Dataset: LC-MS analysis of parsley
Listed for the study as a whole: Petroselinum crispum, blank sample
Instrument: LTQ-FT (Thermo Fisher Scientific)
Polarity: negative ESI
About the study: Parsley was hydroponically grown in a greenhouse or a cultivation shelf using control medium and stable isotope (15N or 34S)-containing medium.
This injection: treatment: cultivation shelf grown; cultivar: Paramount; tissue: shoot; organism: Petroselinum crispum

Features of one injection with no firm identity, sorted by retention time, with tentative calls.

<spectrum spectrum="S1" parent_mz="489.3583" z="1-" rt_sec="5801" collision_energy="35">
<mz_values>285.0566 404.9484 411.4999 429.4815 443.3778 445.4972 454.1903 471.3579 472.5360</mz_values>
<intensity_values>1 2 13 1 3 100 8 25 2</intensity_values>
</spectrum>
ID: Tentative composition C30H49O5-. Some main peaks are unassigned, so the spectrum may be mixed.

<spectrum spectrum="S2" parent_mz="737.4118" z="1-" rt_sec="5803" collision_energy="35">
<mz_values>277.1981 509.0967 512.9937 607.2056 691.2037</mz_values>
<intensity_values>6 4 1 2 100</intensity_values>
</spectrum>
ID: Tentative composition C39H61O13-. A better scan would help confirm this. Some main peaks are unassigned, so the spectrum may be mixed.

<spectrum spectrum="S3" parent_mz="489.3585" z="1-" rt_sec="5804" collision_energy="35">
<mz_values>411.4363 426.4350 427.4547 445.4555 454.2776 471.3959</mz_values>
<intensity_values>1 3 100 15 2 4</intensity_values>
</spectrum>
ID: Tentative composition C30H49O5-. A better scan would help confirm this. Some main peaks are unassigned, so the spectrum may be mixed.

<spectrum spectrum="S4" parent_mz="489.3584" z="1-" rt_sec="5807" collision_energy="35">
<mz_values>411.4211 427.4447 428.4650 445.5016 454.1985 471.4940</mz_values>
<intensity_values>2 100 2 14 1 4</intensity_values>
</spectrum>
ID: Tentative composition C30H49O5-. Some main peaks are unassigned, so the spectrum may be mixed.

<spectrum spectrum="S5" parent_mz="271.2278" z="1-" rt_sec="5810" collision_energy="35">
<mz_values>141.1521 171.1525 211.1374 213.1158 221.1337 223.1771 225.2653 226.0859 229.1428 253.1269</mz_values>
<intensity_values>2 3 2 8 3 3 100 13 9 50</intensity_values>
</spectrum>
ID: Tentative composition C16H31O3-. Some main peaks are unassigned, so the spectrum may be mixed.

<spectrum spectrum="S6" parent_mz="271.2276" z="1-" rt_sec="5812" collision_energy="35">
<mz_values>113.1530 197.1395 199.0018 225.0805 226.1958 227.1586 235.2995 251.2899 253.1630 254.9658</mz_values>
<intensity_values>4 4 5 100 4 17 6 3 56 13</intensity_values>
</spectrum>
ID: Tentative composition C16H31O3-. Some main peaks are unassigned, so the spectrum may be mixed.

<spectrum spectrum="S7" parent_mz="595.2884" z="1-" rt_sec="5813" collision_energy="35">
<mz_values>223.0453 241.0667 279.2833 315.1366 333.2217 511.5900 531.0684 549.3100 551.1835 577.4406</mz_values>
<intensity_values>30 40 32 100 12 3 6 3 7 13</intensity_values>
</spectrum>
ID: Tentative composition C27H48O12P-. Confidence 0.54.
Assigned peaks: m/z 223.0453 C7H11O8-; m/z 315.1366 C15H24O5P-; m/z 333.2217 C24H29O-

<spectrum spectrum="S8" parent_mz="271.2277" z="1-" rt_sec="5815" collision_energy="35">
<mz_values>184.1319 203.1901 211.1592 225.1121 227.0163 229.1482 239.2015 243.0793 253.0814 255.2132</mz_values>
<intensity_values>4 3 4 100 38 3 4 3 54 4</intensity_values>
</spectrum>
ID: Tentative composition C16H31O3-. Some main peaks are unassigned, so the spectrum may be mixed.

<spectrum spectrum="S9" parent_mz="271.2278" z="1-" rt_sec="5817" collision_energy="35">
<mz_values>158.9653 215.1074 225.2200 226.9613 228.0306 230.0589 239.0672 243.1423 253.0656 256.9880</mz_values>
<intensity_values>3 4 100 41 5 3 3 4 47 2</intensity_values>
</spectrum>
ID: Tentative composition C16H31O3-.

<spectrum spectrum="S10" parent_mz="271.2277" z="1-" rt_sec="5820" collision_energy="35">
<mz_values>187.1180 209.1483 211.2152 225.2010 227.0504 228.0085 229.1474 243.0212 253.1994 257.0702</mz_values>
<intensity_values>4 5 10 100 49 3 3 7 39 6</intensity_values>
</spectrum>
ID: Tentative composition C16H31O3-. A better scan would help confirm this. Some main peaks are unassigned, so the spectrum may be mixed.

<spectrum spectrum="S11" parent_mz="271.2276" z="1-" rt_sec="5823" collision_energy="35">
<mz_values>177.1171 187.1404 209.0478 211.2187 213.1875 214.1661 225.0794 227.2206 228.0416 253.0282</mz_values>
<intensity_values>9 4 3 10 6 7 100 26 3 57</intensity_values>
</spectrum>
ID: Tentative composition C16H31O3-. Some main peaks are unassigned, so the spectrum may be mixed.

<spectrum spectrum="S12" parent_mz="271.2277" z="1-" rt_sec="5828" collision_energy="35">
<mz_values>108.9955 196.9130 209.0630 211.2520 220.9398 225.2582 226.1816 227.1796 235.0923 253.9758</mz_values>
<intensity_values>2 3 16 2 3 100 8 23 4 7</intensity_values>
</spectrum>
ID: Tentative composition C16H31O3-. Some main peaks are unassigned, so the spectrum may be mixed.

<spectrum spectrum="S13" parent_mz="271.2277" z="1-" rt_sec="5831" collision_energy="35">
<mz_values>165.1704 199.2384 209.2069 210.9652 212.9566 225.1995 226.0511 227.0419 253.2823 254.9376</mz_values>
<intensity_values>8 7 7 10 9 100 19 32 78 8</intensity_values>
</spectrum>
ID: Tentative composition C16H31O3-. Some main peaks are unassigned, so the spectrum may be mixed.

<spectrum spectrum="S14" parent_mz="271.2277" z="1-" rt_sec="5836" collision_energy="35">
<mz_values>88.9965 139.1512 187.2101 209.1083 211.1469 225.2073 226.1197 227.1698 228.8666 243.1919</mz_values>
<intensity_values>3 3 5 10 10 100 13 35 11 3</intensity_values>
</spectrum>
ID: Ion formula C16H31O3-; adduct and structure open. A better scan would help confirm this. Some main peaks are unassigned, so the spectrum may be mixed.

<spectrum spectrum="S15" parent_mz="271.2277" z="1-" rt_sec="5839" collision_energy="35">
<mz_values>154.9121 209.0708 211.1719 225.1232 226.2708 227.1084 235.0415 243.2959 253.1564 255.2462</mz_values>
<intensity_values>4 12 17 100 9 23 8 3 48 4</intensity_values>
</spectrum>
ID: Tentative composition C16H31O3-. A better scan would help confirm this. Some main peaks are unassigned, so the spectrum may be mixed.

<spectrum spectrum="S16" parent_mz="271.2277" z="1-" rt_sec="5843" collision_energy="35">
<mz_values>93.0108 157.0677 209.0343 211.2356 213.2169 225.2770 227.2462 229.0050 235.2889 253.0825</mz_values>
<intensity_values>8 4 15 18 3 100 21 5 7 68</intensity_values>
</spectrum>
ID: Tentative composition C16H31O3-. Some main peaks are unassigned, so the spectrum may be mixed.

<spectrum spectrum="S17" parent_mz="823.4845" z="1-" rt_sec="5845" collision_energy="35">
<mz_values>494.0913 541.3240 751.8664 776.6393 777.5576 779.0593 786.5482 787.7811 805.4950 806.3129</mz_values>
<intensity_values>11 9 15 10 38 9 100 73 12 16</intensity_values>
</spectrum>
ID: Tentative composition C44H71O14-. Some main peaks are unassigned, so the spectrum may be mixed.

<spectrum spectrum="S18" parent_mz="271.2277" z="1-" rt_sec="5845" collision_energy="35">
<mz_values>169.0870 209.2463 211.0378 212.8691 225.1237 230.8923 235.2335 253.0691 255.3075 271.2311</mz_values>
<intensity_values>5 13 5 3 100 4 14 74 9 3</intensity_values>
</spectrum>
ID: Tentative composition C16H31O3-. A better scan would help confirm this. Some main peaks are unassigned, so the spectrum may be mixed.

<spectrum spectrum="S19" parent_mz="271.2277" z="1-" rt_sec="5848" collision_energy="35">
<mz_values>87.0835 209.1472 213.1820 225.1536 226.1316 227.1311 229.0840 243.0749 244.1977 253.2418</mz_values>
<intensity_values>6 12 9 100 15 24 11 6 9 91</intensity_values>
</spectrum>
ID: Tentative composition C16H31O3-. Some main peaks are unassigned, so the spectrum may be mixed.

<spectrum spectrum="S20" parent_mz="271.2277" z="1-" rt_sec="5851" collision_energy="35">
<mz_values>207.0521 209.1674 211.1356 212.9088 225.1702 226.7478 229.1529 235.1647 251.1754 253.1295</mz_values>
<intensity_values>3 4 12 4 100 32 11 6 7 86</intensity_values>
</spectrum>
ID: Tentative composition C16H31O3-. Some main peaks are unassigned, so the spectrum may be mixed.

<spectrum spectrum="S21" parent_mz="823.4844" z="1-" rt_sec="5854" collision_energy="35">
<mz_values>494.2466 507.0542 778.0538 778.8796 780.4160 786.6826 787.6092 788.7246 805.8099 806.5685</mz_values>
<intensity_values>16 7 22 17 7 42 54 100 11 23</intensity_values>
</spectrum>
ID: Tentative composition C44H71O14-. Some main peaks are unassigned, so the spectrum may be mixed.

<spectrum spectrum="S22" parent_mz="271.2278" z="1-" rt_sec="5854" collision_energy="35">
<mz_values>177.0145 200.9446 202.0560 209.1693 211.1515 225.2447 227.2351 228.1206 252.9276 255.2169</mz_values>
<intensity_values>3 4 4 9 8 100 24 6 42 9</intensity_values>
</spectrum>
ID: Tentative composition C16H31O3-. Some main peaks are unassigned, so the spectrum may be mixed.

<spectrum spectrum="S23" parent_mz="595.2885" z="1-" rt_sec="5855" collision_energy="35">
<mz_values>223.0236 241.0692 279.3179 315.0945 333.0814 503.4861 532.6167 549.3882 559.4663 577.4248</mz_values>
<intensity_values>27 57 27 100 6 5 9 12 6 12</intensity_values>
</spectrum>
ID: No formula scored well. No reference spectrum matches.

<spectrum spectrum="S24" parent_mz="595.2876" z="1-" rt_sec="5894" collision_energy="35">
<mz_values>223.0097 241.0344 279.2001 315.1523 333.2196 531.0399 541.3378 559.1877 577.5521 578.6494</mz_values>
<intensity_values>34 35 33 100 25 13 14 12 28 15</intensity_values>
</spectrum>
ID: Ranked ion formulas (unconfirmed): C29H43N2O11- (45% of fragment height). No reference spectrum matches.

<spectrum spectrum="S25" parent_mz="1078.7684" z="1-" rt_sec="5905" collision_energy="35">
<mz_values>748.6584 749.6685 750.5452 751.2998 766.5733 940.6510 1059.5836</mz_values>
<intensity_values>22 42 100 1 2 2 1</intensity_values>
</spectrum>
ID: A weak lead: PS 53:5, C59H106NO10P, [M+CH3COO]-. Confidence 0.57.
Assigned peaks: m/z 749.6685 C47H89O6-; m/z 750.5452 C43H77NO7P-

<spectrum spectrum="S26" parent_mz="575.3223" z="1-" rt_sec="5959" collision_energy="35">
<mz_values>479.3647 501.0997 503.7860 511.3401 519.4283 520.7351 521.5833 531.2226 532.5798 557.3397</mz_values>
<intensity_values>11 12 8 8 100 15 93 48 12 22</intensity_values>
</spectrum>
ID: Tentative composition C32H47O9-. Some main peaks are unassigned, so the spectrum may be mixed.

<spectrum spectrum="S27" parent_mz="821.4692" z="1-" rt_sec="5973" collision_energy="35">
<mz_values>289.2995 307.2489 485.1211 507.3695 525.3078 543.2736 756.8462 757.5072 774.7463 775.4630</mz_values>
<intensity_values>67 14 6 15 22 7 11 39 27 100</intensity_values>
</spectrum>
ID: Tentative composition C44H69O14-. Confidence 0.57.
Assigned peaks: m/z 307.2489 C16H35O5-; m/z 507.3695 C30H51O6-; m/z 525.3078 C28H45O9-; m/z 775.4630 C43H67O12- (CH2O2 lost)

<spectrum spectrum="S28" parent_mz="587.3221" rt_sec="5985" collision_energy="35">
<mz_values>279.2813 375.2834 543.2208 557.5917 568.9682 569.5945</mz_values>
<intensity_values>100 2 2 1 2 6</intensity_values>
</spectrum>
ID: Ranked ion formulas (unconfirmed): C27H48N4O8P- (65% of fragment height). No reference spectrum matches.

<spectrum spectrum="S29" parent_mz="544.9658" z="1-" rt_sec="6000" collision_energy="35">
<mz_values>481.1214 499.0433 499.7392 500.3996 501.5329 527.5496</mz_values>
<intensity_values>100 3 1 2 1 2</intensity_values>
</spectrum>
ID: Reads as inorganic or metal-containing ion. A better scan would help confirm this. Confidence 0.78.

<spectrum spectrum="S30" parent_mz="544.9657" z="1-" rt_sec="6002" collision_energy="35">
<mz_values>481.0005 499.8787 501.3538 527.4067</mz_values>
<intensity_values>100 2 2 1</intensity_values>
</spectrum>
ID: Reads as inorganic or metal-containing ion. A better scan would help confirm this. Confidence 0.78.
